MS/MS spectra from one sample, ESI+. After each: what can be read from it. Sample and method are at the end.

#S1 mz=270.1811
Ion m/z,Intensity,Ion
121.0747,28.3,C7H9N2+
123.0906,16.9,C7H11N2+
133.0757,33.3,C8H9N2+
134.0826,25.3,C8H10N2+•
135.0909,44.7,C8H11N2+
145.0762,36.3,C9H9N2+
147.0907,88.0,C9H11N2+
148.0974,25.3,
159.0917,35.3,C10H11N2+
161.1064,29.0,C10H13N2+
162.1143,22.4,C10H14N2+•
163.0863,33.5,
163.1224,26.4,C10H15N2+
175.0873,49.0,
175.1237,27.4,
177.1018,34.8,C10H13N2O+ (C3H11NO2 lost)
187.0862,19.0,
189.1014,34.0,C11H13N2O+ (C2H11NO2 lost)
191.1178,28.4,C11H15N2O+ (C2H9NO2 lost)
192.0652,32.1,
193.0968,34.8,C10H13N2O2+ (C3H11NO lost)
213.1226,19.8,C10H17N2O3+ (C3H7N lost)
217.1355,23.5,
219.1127,23.7,
235.1436,28.7,C13H19N2O2+ (H2O + NH3 lost)
237.1230,16.8,
253.1185,22.6,
253.1549,100.0,C13H21N2O3+ (NH3 lost)
-> Best ion formula, uncertain: C13H24N3O3+. Confidence 0.51. tR 0.4 min.

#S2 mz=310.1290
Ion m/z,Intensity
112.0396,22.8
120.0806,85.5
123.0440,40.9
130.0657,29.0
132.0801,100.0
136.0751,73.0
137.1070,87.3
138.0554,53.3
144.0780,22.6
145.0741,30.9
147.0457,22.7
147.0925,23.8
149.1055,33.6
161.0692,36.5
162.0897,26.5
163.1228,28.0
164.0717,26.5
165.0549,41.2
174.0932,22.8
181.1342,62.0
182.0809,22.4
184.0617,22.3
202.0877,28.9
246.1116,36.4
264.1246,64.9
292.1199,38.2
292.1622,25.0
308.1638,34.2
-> Composition C15H20NO6+; not identified further. A better scan would help confirm this. tR 0.6 min.

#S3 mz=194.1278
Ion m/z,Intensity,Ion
80.0545,2.1,
107.0600,10.2,C6H7N2+ (C4H9NO lost)
110.0618,2.2,
121.0754,8.6,C7H9N2+ (C3H7NO lost)
122.0606,2.3,
122.0847,6.7,
123.0906,4.0,
124.0755,2.1,
126.0957,2.8,
133.0769,3.4,
134.0841,1.6,
135.0441,2.2,
135.0898,12.9,
136.0965,2.2,
139.0832,3.4,
147.0933,4.8,
149.1067,100.0,C9H13N2+ (CH3NO lost)
150.1081,10.3,
154.0828,2.3,
177.1012,4.1,C10H13N2O+ (NH3 lost)
177.1393,1.8,
-> Best ion formula, uncertain: C10H16N3O+. This spectrum alone may not be enough to confirm it. Confidence 0.83. tR 1.6 min.

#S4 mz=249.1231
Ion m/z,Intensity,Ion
80.0494,8.0,C5H6N+
132.0812,11.0,C9H10N+
133.0760,22.0,C8H9N2+
134.0587,7.7,C8H8NO+
145.0767,7.6,
148.0390,10.9,C8H6NO2+
150.0523,26.0,
159.0915,9.8,C10H11N2+ (C3H6O3 lost)
161.0686,11.6,
162.0802,7.8,
163.0840,7.6,
166.0493,8.8,C8H8NO3+ (C5H9N lost)
175.0874,12.9,
176.0339,17.1,C9H6NO3+ (C4H11N lost)
176.0954,9.1,
187.0859,11.0,C11H11N2O+ (C2H6O2 lost)
188.0878,10.1,
189.1400,9.4,
190.0773,8.0,
191.1200,7.7,
192.1089,7.3,
193.0596,100.0,C9H9N2O3+ (C4H8 lost)
193.0970,12.3,C10H13N2O2+ (C3H4O lost)
194.0649,10.2,
203.1152,18.2,
231.1123,8.0,C13H15N2O2+ (H2O lost)
247.1431,9.0,
249.1238,16.1,precursor
-> Best ion formula, uncertain: C13H17N2O3+. Confidence 0.90. tR 2.4 min.

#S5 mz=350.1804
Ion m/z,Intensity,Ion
98.0603,13.3,C5H8NO+
108.0435,6.0,C6H6NO+
120.0801,5.9,C8H10N+
132.0796,31.0,C9H10N+
134.0921,6.4,C4H12N3O2+
141.0172,7.2,C6H5O4+
159.1004,22.3,C8H15O3+
160.0745,23.5,C10H10NO+
161.0750,6.7,
162.0906,9.1,C10H12NO+
163.0466,13.4,
175.0881,8.3,
177.1033,6.2,
188.0711,8.4,
205.0956,13.6,C11H13N2O2+
217.0959,7.5,C12H13N2O2+
221.1277,6.1,C12H17N2O2+
230.0903,6.8,C12H12N3O2+
245.1267,7.9,C14H17N2O2+
263.1367,7.1,
289.1174,22.9,C15H17N2O4+ (CH7N3 lost)
290.1485,29.2,C15H20N3O3+ (CH4N2O lost)
291.1318,100.0,C15H19N2O4+ (CH5N3 lost)
292.1367,17.0,
333.1524,6.5,
335.1288,6.0,
348.1890,8.4,
350.1812,39.0,precursor
-> Ion C16H24N5O4+, likely [M+H]+ of C16H23N5O4; structure open. Confidence 0.77. tR 2.6 min.

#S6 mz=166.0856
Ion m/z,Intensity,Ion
91.0549,5.5,C7H7+ (C2H5NO2 lost)
103.0540,77.3,C8H7+ (CH5NO2 lost)
104.0570,6.3,
107.0536,7.3,
120.0797,100.0,C8H10N+ (CH2O2 lost)
121.0760,12.5,
122.0837,6.9,
132.0683,8.3,
137.1066,6.9,
147.0897,12.8,
149.1070,5.8,
-> Best ion formula, uncertain: C9H12NO2+. Possibly formed in the source. Confidence 0.64. tR 2.6 min.

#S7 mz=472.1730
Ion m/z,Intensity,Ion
86.0953,4.9,C5H12N+
112.0395,18.0,C5H6NO2+
121.0239,5.4,C2H5N2O4+
129.0644,8.5,C5H9N2O2+
130.0488,100.0,C5H8NO3+
131.0487,7.9,C9H7O+
145.0596,5.7,C5H9N2O3+
147.0454,6.1,
147.0734,6.6,
163.0757,35.5,C10H11O2+
164.0800,21.4,
167.0133,13.5,C6H5N3OS+•
197.0613,84.6,
198.0648,8.3,
199.0587,8.1,C9H11O5+
222.0954,5.2,C8H16NO6+
223.0765,51.0,C10H13N3OS+•
224.0819,13.3,
240.1044,24.3,C12H18NO2S+
251.0713,19.8,
306.1147,13.4,C16H20NO3S+
343.1241,11.0,
397.1425,12.6,C18H25N2O6S+ (C2H5NO2 lost)
416.1544,6.2,
469.2407,5.3,
470.2257,5.6,
470.2572,8.1,
472.1738,6.8,precursor
-> Tentatively CC(C)(C)c1cc(O)c(SCC(NC(=O)CCC(N)C(=O)O)C(=O)NCC(=O)O)cc1O or a related isomer (C20H29N3O8S, [M+H]+). Likely class: Carboxylic acids and derivatives. Confidence 0.50. tR 3.6 min.
Ranked candidates for C20H29N3O8S [M+H]+: CC(C)(C)c1cc(O)c(SCC(NC(=O)CCC(N)C(=O)O)C(=O)NCC(=O)O)cc1O, p=0.12 | not listed, p=0.88

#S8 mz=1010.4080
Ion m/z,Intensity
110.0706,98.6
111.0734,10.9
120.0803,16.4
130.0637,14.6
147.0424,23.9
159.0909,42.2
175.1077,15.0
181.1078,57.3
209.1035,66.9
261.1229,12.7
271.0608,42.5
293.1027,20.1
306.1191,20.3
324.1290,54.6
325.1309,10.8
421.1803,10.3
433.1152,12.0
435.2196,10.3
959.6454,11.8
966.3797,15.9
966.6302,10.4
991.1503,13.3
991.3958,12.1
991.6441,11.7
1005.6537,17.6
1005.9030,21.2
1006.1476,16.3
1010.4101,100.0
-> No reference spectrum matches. No formula scored well. Fragments with one fitting formula: 159.0909 C10H11N2+, 120.0803 C8H10N+, 110.0706 C5H8N3+. Possible markers: 159.0909 (tryptophan immonium), 120.0803 (phenylalanine immonium), 110.0706 (histidine immonium). tR 3.7 min.

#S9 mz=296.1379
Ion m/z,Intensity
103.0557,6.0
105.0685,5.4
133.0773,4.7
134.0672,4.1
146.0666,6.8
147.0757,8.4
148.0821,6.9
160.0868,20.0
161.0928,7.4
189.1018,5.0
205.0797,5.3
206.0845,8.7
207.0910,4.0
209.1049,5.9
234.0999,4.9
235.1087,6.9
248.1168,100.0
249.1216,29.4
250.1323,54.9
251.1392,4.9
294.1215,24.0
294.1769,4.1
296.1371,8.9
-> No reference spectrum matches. Formula candidates: C17H18N3O2+, score 0.39. Losses from the precursor: CH2O2 to 250.1323. Fragments with one fitting formula: 147.0757 C5H11N2O3+. tR 3.7 min.

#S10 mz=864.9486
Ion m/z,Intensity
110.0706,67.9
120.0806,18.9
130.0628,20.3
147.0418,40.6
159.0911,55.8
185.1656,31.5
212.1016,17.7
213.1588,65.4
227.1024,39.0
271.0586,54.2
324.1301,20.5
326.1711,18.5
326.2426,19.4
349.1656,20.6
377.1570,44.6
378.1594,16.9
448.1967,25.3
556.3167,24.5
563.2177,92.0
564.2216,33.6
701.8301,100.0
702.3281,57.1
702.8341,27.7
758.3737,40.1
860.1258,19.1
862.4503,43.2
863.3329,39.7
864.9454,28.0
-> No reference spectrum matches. No formula scored well. Fragments with one fitting formula: 159.0911 C10H11N2+, 120.0806 C8H10N+, 110.0706 C5H8N3+. Possible markers: 159.0911 (tryptophan immonium), 120.0806 (phenylalanine immonium), 110.0706 (histidine immonium). tR 3.7 min.

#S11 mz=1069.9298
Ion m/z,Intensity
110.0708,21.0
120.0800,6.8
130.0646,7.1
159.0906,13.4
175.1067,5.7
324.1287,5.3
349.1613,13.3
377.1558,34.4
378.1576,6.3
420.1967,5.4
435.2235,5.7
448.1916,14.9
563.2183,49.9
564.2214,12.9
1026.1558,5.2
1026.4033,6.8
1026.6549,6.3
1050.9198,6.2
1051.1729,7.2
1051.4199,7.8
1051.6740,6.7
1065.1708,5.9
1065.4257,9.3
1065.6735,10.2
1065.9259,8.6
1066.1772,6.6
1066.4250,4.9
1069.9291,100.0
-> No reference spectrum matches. No formula scored well. Fragments with one fitting formula: 159.0906 C10H11N2+, 130.0646 C9H8N+, 120.0800 C8H10N+, 110.0708 C5H8N3+. Possible markers: 159.0906 (tryptophan immonium), 110.0708 (histidine immonium). tR 3.7 min.

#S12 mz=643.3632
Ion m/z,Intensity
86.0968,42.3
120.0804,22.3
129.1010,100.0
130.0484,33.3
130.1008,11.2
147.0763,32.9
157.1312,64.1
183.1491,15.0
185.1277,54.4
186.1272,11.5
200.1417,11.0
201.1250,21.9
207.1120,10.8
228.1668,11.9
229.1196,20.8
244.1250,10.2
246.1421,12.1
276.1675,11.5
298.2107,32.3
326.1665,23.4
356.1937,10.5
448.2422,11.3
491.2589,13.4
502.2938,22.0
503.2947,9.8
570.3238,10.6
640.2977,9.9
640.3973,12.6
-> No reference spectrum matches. No formula scored well. Fragments with one fitting formula: 120.0804 C8H10N+, 86.0968 C5H12N+. Possible markers: 120.0804 (phenylalanine immonium), 86.0968 (leucine or isoleucine immonium). tR 3.8 min.

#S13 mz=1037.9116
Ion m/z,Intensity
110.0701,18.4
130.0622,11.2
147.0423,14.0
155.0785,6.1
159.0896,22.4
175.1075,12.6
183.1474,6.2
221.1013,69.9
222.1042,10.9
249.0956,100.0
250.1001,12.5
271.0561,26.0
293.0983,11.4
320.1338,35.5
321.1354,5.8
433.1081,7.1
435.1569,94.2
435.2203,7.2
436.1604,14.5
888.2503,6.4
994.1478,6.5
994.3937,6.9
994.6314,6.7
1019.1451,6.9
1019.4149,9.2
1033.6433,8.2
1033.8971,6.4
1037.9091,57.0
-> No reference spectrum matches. No formula scored well. Fragments with one fitting formula: 110.0701 C5H8N3+. Possible markers: 110.0701 (histidine immonium). tR 3.8 min.

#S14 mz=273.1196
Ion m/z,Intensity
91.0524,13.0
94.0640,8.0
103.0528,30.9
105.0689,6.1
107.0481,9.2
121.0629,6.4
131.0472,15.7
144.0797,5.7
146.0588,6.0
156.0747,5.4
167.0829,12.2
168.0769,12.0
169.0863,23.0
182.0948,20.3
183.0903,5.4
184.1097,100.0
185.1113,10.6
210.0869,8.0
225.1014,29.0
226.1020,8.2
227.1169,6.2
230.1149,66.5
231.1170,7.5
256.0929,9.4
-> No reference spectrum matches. No formula scored well. Fragments with one fitting formula: 144.0797 C10H10N+, 105.0689 C8H9+, 94.0640 C6H8N+. tR 3.9 min.

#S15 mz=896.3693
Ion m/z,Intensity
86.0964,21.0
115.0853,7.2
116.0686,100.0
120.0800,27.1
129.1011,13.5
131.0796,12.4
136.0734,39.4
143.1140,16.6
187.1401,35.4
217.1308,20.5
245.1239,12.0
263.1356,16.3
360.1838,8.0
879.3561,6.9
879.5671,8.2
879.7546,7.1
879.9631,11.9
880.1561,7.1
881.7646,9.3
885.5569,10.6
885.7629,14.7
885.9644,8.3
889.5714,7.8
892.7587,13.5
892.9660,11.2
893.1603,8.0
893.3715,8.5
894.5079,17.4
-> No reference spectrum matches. No formula scored well. Fragments with one fitting formula: 120.0800 C8H10N+, 115.0853 C5H11N2O+, 86.0964 C5H12N+. Possible markers: 120.0800 (phenylalanine immonium), 86.0964 (leucine or isoleucine immonium). tR 4.3 min.

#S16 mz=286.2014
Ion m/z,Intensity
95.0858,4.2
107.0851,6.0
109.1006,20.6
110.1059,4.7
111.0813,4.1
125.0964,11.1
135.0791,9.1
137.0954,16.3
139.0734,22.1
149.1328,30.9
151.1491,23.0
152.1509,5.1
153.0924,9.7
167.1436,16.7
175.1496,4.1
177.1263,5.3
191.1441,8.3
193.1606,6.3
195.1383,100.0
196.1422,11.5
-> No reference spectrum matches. No formula scored well. Losses from the precursor: C3H9NO2 to 195.1383. Fragments with one fitting formula: 149.1328 C11H17+, 125.0964 C8H13O+, 109.1006 C8H13+, 107.0851 C8H11+. tR 5.9 min.

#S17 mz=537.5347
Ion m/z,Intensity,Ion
256.2637,17.1,C16H34NO+
281.2926,13.9,C18H37N2+
282.2784,100.0,C18H36NO+
283.2789,28.7,
284.2971,13.9,
299.3045,24.1,C18H39N2O+
300.3064,5.8,
311.2943,13.8,C20H39O2+
-> Tentatively N-[2-(hexadecanoylamino)ethyl]hexadecanamide, CCCCCCCCCCCCCCCC(=O)NCCNC(=O)CCCCCCCCCCCCCCC or a related isomer (C34H68N2O2, [M+H]+). Likely class: Fatty Acyls. Confidence 0.66. tR 9.1 min.
Ranked candidates for C34H68N2O2 [M+H]+: N-[2-(hexadecanoylamino)ethyl]hexadecanamide, CCCCCCCCCCCCCCCC(=O)NCCNC(=O)CCCCCCCCCCCCCCC, p=0.66 | not listed, p=0.34

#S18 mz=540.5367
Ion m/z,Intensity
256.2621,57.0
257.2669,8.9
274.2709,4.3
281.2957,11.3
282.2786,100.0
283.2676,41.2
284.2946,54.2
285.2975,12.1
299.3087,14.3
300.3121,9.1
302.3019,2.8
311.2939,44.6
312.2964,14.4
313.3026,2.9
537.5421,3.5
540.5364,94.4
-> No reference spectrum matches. Formula candidates: C34H70NO3+, score 0.45. tR 9.4 min.

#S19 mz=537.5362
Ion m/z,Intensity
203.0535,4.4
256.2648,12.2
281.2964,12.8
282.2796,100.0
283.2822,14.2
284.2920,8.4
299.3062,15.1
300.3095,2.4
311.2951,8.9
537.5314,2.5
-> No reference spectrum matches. Formula candidates: C34H69N2O2+, score 0.32. tR 10.2 min.

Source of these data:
Organism or sample type: Solanum tuberosum
Mass spectrometer: maXis
Preparation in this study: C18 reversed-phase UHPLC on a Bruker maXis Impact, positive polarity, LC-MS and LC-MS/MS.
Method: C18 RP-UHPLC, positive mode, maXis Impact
Data set: Food potato 2018
